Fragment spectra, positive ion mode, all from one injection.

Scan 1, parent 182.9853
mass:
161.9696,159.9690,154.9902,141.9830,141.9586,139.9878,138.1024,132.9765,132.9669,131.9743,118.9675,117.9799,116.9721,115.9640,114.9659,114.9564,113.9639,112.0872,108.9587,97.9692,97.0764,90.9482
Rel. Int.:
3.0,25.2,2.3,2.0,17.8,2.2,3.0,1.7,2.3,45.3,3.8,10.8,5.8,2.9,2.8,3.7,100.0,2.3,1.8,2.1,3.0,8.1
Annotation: Reads as inorganic or metal-containing ion. RT = 366 s

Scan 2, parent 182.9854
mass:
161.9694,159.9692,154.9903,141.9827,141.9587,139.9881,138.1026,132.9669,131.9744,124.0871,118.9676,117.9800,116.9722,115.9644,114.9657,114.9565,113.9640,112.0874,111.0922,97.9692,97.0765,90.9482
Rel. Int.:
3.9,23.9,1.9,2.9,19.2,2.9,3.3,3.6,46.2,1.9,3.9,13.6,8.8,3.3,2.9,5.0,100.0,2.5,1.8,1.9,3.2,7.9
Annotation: Reads as inorganic or metal-containing ion. RT = 372 s

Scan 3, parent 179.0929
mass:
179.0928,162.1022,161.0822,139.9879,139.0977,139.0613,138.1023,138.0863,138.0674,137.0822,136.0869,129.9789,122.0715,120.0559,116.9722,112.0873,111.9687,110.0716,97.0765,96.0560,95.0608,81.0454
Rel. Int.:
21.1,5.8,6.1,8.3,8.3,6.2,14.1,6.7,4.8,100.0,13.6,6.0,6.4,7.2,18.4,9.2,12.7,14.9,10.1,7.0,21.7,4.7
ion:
precursor,-,C8H9N4+ (loss of H2O),-,-,C5H7N4O+ (loss of C3H4),-,-,-,C6H9N4+ (loss of C2H2O),C7H10N3+ (loss of HNCO),-,C6H8N3+ (loss of C2H3NO),C6H6N3+ (loss of C2H5NO),-,C5H10N3+ (loss of C3HNO),-,C5H8N3+ (loss of C3H3NO),C5H9N2+ (loss of C3H2N2O),C4H6N3+ (loss of C4H5NO),C5H7N2+ (loss of C3H4N2O),C4H5N2+ (loss of C4H6N2O)
Annotation: Likely formula C8H10N4O ([M+H]+, ion C8H11N4O+). RT = 369 s

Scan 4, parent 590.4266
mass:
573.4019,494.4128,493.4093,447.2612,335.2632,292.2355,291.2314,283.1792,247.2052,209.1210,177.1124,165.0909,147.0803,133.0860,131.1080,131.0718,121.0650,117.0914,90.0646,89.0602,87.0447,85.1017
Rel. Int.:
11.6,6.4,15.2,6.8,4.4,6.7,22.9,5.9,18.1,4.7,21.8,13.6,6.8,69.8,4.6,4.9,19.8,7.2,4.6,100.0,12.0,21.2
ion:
C31H57O9+ (loss of NH3),-,C27H57O7+ (loss of C4H3NO2),C22H39O9+,-,-,C19H31O2+,-,C17H27O+,-,-,C10H13O2+,C10H11O+,-,-,-,C8H9O+,C6H13O2+,-,-,C4H7O2+,C6H13+
Annotation: Tentatively CCCCCCCCCc1ccc(OCCOCCOCCOCCOCCOCCOCCOCCO)cc1 or a related isomer (C31H56O9, [M+NH4]+). RT = 380 s.
Candidates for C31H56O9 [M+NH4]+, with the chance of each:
  0.30 CCCCCCCCCc1ccc(OCCOCCOCCOCCOCCOCCOCCOCCO)cc1
  0.20 CCCCCCC(C)(C)c1ccc(OCCOCCOCCOCCOCCOCCOCCOCCO)cc1
  0.50 not listed

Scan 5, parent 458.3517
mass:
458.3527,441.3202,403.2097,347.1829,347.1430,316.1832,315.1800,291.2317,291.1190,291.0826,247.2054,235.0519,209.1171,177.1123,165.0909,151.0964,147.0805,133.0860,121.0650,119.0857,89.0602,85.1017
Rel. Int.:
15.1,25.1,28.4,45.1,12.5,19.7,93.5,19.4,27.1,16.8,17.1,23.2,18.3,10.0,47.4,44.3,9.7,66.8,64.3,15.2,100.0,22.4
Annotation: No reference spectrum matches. No formula scored well. Fragments with one fitting formula: 119.0857 C9H11+, 89.0602 C4H9O2+, 85.1017 C6H13+. Possible markers: 89.0602 (polyethylene glycol unit). RT = 366 s

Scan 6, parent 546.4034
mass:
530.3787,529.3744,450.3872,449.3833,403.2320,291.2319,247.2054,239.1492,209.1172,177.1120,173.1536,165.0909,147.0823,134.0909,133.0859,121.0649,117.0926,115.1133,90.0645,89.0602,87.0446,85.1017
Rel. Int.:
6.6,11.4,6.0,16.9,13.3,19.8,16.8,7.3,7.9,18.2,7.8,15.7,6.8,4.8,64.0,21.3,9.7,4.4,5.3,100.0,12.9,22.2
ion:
-,C29H53O8+ (loss of NH3),-,C25H53O6+ (loss of C4H3NO2),C20H35O8+,C19H31O2+,C17H27O+,C10H23O6+,C12H17O3+,-,C10H21O2+,C10H13O2+,-,-,-,C8H9O+,-,-,-,-,C4H7O2+,C6H13+
Annotation: Tentatively CCCCCCCCCc1ccc(OCCOCCOCCOCCOCCOCCOCCO)cc1 or a related isomer (C29H52O8, [M+NH4]+). RT = 379 s.
Candidates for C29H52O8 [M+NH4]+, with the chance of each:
  0.22 CCCCCCCCCc1ccc(OCCOCCOCCOCCOCCOCCOCCO)cc1
  0.18 CCCCCCC(C)(C)c1ccc(OCCOCCOCCOCCOCCOCCOCCO)cc1
  0.60 not listed

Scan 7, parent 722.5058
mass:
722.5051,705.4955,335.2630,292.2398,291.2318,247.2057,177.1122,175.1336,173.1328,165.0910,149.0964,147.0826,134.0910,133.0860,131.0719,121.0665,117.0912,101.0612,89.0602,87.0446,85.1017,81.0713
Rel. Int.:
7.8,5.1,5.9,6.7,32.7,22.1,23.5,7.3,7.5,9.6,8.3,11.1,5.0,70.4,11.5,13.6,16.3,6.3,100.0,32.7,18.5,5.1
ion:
precursor,-,-,-,C19H31O2+,C17H27O+,C8H17O4+,C9H19O3+,C13H17+,C10H13O2+,C10H13O+,-,-,-,-,-,C6H13O2+,-,C4H9O2+,C4H7O2+,C6H13+,-
Annotation: Tentatively CCCCCCCCCc1ccc(OCCOCCOCCOCCOCCOCCOCCOCCOCCOCCOCCO)cc1 or a related isomer (C37H68O12, [M+NH4]+). RT = 367 s.
Candidates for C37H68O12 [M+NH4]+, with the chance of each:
  0.34 CCCCCCCCCc1ccc(OCCOCCOCCOCCOCCOCCOCCOCCOCCOCCOCCO)cc1
  0.09 CCCCCCC(C)(C)c1ccc(OCCOCCOCCOCCOCCOCCOCCOCCOCCOCCOCCO)cc1
  0.04 CCC(C)CCC(CC)c1ccc(OCCOCCOCCOCCOCCOCCOCCOCCOCCOCCOCCO)cc1
  0.53 not listed

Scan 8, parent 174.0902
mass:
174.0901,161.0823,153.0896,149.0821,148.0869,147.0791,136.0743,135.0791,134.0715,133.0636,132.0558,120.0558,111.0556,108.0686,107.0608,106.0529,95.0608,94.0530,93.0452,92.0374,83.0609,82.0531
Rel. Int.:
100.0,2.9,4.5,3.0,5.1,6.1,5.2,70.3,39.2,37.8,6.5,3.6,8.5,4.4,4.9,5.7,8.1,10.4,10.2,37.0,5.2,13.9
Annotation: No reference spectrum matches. No formula scored well. Fragments with one fitting formula: 107.0608 C6H7N2+. RT = 371 s

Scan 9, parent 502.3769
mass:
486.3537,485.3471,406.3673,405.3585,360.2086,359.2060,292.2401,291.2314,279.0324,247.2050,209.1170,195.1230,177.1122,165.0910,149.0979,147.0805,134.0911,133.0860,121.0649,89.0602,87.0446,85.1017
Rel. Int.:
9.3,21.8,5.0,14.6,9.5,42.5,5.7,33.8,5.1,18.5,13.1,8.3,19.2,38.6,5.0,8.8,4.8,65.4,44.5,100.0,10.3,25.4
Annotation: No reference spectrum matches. No formula scored well. Fragments with one fitting formula: 89.0602 C4H9O2+, 87.0446 C4H7O2+, 85.1017 C6H13+. Possible markers: 89.0602 (polyethylene glycol unit). RT = 380 s

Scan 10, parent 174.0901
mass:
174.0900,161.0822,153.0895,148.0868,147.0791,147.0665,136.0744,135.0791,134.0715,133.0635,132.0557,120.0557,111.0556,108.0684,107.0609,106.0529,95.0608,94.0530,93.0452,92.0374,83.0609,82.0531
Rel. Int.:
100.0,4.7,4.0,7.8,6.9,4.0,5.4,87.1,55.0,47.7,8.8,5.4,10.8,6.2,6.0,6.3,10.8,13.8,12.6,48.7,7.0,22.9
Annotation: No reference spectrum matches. No formula scored well. RT = 377 s

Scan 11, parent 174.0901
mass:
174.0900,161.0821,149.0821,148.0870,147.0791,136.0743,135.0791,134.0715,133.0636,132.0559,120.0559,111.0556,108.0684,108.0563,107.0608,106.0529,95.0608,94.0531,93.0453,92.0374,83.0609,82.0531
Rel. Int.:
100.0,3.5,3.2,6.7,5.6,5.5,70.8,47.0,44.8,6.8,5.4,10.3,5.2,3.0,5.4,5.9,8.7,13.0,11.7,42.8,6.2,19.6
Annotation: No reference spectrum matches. No formula scored well. RT = 385 s

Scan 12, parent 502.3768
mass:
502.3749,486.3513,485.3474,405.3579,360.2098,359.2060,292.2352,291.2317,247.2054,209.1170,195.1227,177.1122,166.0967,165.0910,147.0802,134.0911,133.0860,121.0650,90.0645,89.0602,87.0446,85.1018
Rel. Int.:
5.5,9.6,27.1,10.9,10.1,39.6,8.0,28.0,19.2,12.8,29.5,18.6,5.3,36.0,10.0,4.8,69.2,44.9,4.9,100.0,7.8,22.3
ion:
precursor,-,C27H49O7+ (loss of NH3),C23H49O5+ (loss of C4H3NO2),-,C18H31O7+,-,-,C17H27O+,C12H17O3+,C8H19O5+,-,-,C10H13O2+,C10H11O+,-,-,C8H9O+,-,-,C4H7O2+,C6H13+
Annotation: Tentative composition C27H52NO7+. A better scan would help confirm this. RT = 369 s.
Candidates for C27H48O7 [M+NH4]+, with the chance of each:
  0.09 CCCCCCC(C)(C)c1ccc(OCCOCCOCCOCCOCCOCCO)cc1
  0.06 CCCCCCCCCc1ccc(OCCOCCOCCOCCOCCOCCO)cc1
  0.85 not listed

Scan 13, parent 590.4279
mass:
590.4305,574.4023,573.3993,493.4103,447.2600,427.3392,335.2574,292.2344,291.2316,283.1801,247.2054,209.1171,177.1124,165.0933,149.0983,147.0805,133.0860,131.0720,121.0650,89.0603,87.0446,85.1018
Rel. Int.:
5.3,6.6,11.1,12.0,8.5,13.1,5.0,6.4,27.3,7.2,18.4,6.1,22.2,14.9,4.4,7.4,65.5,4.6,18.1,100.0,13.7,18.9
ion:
precursor,-,C31H57O9+ (loss of NH3),C27H57O7+ (loss of C4H3NO2),C22H39O9+,-,-,-,C19H31O2+,-,C17H27O+,C12H17O3+,-,-,-,C10H11O+,-,-,C8H9O+,-,C4H7O2+,C6H13+
Annotation: Tentatively CCCCCCCCCc1ccc(OCCOCCOCCOCCOCCOCCOCCOCCO)cc1 or a related isomer (C31H56O9, [M+NH4]+). RT = 374 s.
Candidates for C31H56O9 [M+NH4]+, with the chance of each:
  0.30 CCCCCCCCCc1ccc(OCCOCCOCCOCCOCCOCCOCCOCCO)cc1
  0.20 CCCCCCC(C)(C)c1ccc(OCCOCCOCCOCCOCCOCCOCCOCCO)cc1
  0.50 not listed

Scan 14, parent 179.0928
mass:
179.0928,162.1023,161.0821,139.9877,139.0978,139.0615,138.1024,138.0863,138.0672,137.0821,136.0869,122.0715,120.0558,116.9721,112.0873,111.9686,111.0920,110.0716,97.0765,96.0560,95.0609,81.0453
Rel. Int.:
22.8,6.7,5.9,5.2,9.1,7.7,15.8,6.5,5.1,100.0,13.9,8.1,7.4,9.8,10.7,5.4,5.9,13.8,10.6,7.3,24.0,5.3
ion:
precursor,-,C8H9N4+ (loss of H2O),-,-,C5H7N4O+ (loss of C3H4),-,-,C6H8N3O+ (loss of C2H3N),C6H9N4+ (loss of C2H2O),C7H10N3+ (loss of HNCO),C6H8N3+ (loss of C2H3NO),C6H6N3+ (loss of C2H5NO),-,C5H10N3+ (loss of C3HNO),-,C6H11N2+ (loss of C2N2O),C5H8N3+ (loss of C3H3NO),C5H9N2+ (loss of C3H2N2O),C4H6N3+ (loss of C4H5NO),C5H7N2+ (loss of C3H4N2O),C4H5N2+ (loss of C4H6N2O)
Annotation: Likely formula C8H10N4O ([M+H]+, ion C8H11N4O+). RT = 380 s

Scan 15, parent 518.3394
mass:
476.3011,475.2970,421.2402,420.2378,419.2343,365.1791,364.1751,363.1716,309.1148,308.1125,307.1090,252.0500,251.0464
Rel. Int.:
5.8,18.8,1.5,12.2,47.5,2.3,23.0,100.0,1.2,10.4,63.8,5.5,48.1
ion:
-,C28H44O4P+ (loss of C2H5N),-,-,C24H36O4P+ (loss of C6H13N),-,-,C20H28O4P+,-,-,C16H20O4P+,-,C12H12O4P+
Annotation: Tentative composition C30H49NO4P+. RT = 383 s

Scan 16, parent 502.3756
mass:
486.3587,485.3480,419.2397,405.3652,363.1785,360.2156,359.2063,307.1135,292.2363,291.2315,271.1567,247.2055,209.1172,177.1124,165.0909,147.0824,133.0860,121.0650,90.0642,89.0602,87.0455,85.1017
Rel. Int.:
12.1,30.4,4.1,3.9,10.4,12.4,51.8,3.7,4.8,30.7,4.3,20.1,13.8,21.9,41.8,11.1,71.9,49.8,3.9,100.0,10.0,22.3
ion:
-,C27H49O7+ (loss of NH3),-,-,-,-,C18H31O7+,-,-,-,-,C17H27O+,C12H17O3+,-,C10H13O2+,-,-,C8H9O+,-,-,-,C6H13+
Annotation: Tentatively CCCCCCCCCc1ccc(OCCOCCOCCOCCOCCOCCO)cc1 or a related isomer (C27H48O7, [M+NH4]+). RT = 386 s.
Candidates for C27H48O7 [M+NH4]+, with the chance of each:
  0.21 CCCCCCC(C)(C)c1ccc(OCCOCCOCCOCCOCCOCCO)cc1
  0.14 CCCCCCCCCc1ccc(OCCOCCOCCOCCOCCOCCO)cc1
  0.65 not listed

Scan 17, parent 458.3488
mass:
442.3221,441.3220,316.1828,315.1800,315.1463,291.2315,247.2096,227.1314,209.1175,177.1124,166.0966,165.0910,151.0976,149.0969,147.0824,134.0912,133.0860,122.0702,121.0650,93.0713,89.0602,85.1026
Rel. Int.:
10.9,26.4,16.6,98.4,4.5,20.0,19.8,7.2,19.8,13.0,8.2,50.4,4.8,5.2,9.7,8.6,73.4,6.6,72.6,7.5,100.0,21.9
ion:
-,C25H45O6+ (loss of NH3),-,C16H27O6+,-,-,-,-,C12H17O3+,-,-,C10H13O2+,C6H15O4+,C10H13O+,-,-,-,-,C8H9O+,-,-,-
Annotation: Tentatively CCCCCCCCCc1ccc(OCCOCCOCCOCCOCCO)cc1 or a related isomer (C25H44O6, [M+NH4]+). RT = 380 s.
Candidates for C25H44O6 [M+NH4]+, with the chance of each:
  0.28 CCCCCCC(C)(C)c1ccc(OCCOCCOCCOCCOCCO)cc1
  0.14 CCCCCCCCCc1ccc(OCCOCCOCCOCCOCCO)cc1
  0.58 not listed

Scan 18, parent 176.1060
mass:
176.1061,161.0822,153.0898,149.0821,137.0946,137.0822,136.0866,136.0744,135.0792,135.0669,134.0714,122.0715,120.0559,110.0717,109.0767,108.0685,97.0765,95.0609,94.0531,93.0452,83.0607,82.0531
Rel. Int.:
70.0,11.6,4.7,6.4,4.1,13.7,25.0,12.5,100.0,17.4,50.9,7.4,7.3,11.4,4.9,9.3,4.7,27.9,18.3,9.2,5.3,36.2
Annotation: Tentative composition C11H14NO+. A better scan would help confirm this. RT = 370 s

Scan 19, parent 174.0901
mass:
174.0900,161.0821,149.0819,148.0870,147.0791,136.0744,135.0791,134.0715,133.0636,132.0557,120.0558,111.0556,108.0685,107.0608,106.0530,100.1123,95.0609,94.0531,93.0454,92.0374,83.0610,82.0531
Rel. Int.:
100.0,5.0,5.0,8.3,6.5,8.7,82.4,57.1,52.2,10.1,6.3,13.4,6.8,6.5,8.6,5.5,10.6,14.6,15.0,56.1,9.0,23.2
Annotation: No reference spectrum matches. No formula scored well. Fragments with one fitting formula: 107.0608 C6H7N2+, 100.1123 C6H14N+, 95.0609 C5H7N2+. RT = 364 s

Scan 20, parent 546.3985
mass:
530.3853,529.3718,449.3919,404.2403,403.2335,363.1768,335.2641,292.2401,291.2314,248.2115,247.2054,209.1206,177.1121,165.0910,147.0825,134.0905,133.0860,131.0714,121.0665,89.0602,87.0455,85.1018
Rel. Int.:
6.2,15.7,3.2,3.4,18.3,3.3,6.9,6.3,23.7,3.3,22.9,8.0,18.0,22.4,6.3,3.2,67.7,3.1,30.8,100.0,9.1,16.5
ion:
-,C29H53O8+ (loss of NH3),-,-,C20H35O8+,-,-,-,C19H31O2+,-,C17H27O+,-,-,C10H13O2+,-,-,-,-,-,-,-,C6H13+
Annotation: Tentatively CCCCCCCCCc1ccc(OCCOCCOCCOCCOCCOCCOCCO)cc1 or a related isomer (C29H52O8, [M+NH4]+). RT = 385 s.
Candidates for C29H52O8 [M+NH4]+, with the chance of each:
  0.22 CCCCCCCCCc1ccc(OCCOCCOCCOCCOCCOCCOCCO)cc1
  0.18 CCCCCCC(C)(C)c1ccc(OCCOCCOCCOCCOCCOCCOCCO)cc1
  0.60 not listed

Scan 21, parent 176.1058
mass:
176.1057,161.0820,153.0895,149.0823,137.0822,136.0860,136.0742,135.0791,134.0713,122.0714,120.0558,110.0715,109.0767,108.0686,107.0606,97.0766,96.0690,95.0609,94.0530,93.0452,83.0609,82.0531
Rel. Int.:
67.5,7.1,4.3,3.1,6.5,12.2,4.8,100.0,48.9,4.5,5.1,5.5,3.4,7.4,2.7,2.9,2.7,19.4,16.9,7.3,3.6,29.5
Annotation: Tentative composition C11H14NO+. A better scan would help confirm this. RT = 383 s

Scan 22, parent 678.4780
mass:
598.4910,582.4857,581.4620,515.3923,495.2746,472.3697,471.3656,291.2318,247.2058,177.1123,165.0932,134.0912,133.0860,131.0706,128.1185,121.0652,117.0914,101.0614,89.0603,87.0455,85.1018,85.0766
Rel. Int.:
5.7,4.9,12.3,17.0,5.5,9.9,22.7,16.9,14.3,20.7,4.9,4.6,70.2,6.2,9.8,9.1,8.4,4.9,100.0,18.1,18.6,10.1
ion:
-,-,C31H65O9+ (loss of C4H3NO2),C29H55O7+,-,-,C27H51O6+,C19H31O2+,C17H27O+,C8H17O4+,-,-,-,C6H11O3+,-,C8H9O+,C6H13O2+,-,C4H9O2+,-,C6H13+,-
Annotation: Tentatively CCCCCCCCCc1ccc(OCCOCCOCCOCCOCCOCCOCCOCCOCCOCCO)cc1 or a related isomer (C35H64O11, [M+NH4]+). RT = 375 s.
Candidates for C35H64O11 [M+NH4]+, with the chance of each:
  0.29 CCCCCCCCCc1ccc(OCCOCCOCCOCCOCCOCCOCCOCCOCCOCCO)cc1
  0.06 CCCCCCC(C)(C)c1ccc(OCCOCCOCCOCCOCCOCCOCCOCCOCCOCCO)cc1
  0.04 CCCCCCCCCc1ccccc1OCCOCCOCCOCCOCCOCCOCCOCCOCCOCCO
  0.04 CC(C)C(C)CC(C)(C)c1ccc(OCCOCCOCCOCCOCCOCCOCCOCCOCCOCCO)cc1
  0.57 not listed

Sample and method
Source given for the study: environmental samples
MS platform: Q Exactive
Preparation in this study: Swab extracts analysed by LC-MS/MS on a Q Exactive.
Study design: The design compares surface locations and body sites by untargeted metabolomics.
Area: back
Material: car surface swab
Study: MS Human habitat Group 3
Tags: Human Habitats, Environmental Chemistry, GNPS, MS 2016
